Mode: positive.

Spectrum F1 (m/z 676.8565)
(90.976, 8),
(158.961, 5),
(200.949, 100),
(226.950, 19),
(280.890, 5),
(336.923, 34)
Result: Reads as inorganic or metal-containing ion. (p = 0.80). Observed at 13.2 min.

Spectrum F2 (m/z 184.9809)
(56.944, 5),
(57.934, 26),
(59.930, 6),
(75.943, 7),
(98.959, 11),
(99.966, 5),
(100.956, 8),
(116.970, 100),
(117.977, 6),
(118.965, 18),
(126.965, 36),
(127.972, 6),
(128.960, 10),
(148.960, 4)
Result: Reads as inorganic or metal-containing ion. (p = 0.80). Observed at 13.3 min.

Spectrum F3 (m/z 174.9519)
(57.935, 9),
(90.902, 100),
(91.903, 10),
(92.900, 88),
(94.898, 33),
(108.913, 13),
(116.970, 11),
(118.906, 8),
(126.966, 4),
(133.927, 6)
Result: Reads as inorganic or metal-containing ion. (p = 0.80). Observed at 13.3 min.

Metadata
Organism or sample type: Homo sapiens
Mass spectrometer: maXis
Study design: Stool and serum metabolomes of patients with inflammatory bowel disease (Crohn's disease, ulcerative colitis) and healthy controls were profiled by untargeted LC-MS/MS. The design compares disease groups and sample types to find molecular signatures of Crohn's disease location and severity.
Sample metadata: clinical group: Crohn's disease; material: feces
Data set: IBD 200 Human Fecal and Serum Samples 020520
Tags: human, fecal, IBD
MassIVE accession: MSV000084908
